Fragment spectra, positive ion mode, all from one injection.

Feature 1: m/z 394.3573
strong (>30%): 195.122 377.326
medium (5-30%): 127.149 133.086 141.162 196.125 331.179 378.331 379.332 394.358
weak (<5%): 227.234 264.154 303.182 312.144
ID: Likely formula C21H44O5 ([M+NH4]+, ion C21H48NO5+). (p = 0.76). It comes off at 405 s.
Ranked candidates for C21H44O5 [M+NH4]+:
  0.10 2-[2-[2-(2-tridecoxyethoxy)ethoxy]ethoxy]ethanol, CCCCCCCCCCCCCOCCOCCOCCOCCO
  0.90 none of these
Assigned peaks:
  377.326 = C21H45O5+ loss of NH3
  195.122 = C8H19O5+
  141.162 = C10H21+
  127.149 = C9H19+

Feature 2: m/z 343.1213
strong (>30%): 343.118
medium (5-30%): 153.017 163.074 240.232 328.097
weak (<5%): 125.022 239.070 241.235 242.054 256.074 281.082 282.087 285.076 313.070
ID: Likely calcium adduct ion: CaC18H23O4+. (p = 0.66). It comes off at 281 s.

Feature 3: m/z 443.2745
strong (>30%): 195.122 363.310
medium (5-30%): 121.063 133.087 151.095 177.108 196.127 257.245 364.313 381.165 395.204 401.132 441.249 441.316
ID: [M+H]+ of C20H43O8P; a weak lead is CCCCCCCCCCCCOCCOCCOCCOCCOP(=O)(O)O or something close to it. A better scan would help confirm this. (p = 0.59). It comes off at 382 s.
Ranked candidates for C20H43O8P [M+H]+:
  0.59 CCCCCCCCCCCCOCCOCCOCCOCCOP(=O)(O)O
  0.41 none of these
Assigned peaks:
  363.310 = C20H43O5+ loss of HPO3
  257.245 = C16H33O2+
  195.122 = C8H19O5+
  151.095 = C6H15O4+
  133.087 = C6H13O3+
  121.063 = C8H9O+

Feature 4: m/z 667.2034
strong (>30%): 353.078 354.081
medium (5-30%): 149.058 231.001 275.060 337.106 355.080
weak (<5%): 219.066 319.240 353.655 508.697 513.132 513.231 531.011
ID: Tentative composition C32H36NaO14+. A better scan would help confirm this. (p = 0.78). It comes off at 322 s.
Assigned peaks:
  275.060 = C7H15O11+
  219.066 = C12H11O4+

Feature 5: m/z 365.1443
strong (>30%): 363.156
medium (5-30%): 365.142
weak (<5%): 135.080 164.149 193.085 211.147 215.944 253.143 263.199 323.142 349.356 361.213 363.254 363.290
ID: Tentative composition C19H22N2NaO4+. This ion alone may not settle the call. Much of the strong signal is not assigned to this ion. It comes off at 335 s.

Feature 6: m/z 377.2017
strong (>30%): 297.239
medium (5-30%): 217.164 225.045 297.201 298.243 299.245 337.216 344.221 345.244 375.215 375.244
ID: Likely formula C16H34O6S ([M+Na]+, ion C16H34NaO6S+). (p = 0.80). It comes off at 371 s.
Ranked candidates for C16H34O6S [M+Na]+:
  0.46 2-(2-dodecoxyethoxy)ethyl hydrogen sulfate, CCCCCCCCCCCCOCCOCCOS(=O)(=O)O
  0.54 none of these
Assigned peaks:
  297.239 = C16H34NaO3+ loss of SO3
  297.201 = C15H30NaO4+ loss of CH4O2S

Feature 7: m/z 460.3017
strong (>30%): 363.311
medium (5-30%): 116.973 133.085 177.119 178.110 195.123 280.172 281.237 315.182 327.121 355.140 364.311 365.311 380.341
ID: Tentative composition C20H47NO8P+. This ion alone may not settle the call. (p = 0.84). It comes off at 380 s.
Assigned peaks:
  363.311 = C20H43O5+ loss of H4NO3P
  195.123 = C8H19O5+
  133.085 = C6H13O3+
  116.973 = C3H2O3P+

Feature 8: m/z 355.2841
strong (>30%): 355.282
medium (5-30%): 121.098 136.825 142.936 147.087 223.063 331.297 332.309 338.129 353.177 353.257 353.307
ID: Ion formula C21H39O4+; adduct and structure open. A better scan would help confirm this. It comes off at 408 s.

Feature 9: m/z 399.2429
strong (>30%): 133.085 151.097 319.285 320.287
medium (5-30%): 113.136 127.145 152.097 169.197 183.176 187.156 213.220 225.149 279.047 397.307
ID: [M+H]+ of C18H38O7S; a weak lead is 2-[2-(2-dodecoxyethoxy)ethoxy]ethyl hydrogen sulfate, CCCCCCCCCCCCOCCOCCOCCOS(=O)(=O)O or something close to it. Class: Organic sulfuric acids and derivatives. (p = 0.53). It comes off at 377 s.
Ranked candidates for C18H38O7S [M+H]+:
  0.53 2-[2-(2-dodecoxyethoxy)ethoxy]ethyl hydrogen sulfate, CCCCCCCCCCCCOCCOCCOCCOS(=O)(=O)O
  0.47 none of these
Assigned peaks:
  319.285 = C18H39O4+ loss of SO3
  213.220 = C14H29O+
  151.097 = C6H15O4+
  133.085 = C6H13O3+

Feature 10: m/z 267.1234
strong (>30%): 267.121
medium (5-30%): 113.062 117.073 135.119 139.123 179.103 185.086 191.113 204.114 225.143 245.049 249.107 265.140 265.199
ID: Tentative composition C14H19O5+. A better scan would help confirm this. It comes off at 195 s.

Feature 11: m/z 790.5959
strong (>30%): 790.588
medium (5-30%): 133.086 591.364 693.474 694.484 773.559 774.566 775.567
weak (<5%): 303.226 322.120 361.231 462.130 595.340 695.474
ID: Tentative composition C39H84NO14+. A better scan would help confirm this. It comes off at 398 s.

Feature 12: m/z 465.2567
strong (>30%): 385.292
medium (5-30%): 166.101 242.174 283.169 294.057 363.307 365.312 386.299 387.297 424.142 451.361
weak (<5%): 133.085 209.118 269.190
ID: [M+Na]+ of C20H43O8P; a weak lead is CCCCCCCCCCCCOCCOCCOCCOCCOP(=O)(O)O or something close to it. This ion alone may not settle the call. (p = 0.61). It comes off at 380 s.
Assigned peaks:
  385.292 = C20H42NaO5+ loss of HPO3
  363.307 = C20H43O5+
  209.118 = C12H17O3+
  133.085 = C6H13O3+

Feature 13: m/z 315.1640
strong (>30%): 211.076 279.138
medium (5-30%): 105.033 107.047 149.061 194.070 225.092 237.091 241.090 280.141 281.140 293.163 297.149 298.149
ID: Likely metal adduct ion. (p = 0.55). It comes off at 201 s.

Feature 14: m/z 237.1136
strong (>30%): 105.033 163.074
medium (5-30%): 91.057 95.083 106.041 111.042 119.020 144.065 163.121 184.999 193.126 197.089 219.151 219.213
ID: Tentative composition C13H17O4+. A better scan would help confirm this. (p = 0.67). It comes off at 236 s.
Assigned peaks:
  163.074 = C10H11O2+ loss of C3H6O2
  111.042 = C6H7O2+
  105.033 = C7H5O+

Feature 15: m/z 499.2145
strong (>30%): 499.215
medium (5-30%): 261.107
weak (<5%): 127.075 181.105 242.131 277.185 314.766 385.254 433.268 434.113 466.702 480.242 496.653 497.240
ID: Ion formula C22H36NaO11+; adduct and structure open. This ion alone may not settle the call. It comes off at 246 s.

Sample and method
Species: Homo sapiens
Acquired on: maXis
Study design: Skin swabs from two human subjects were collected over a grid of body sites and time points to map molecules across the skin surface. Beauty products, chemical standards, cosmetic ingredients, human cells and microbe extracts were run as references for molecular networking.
Run details: material: skin swab
Dataset: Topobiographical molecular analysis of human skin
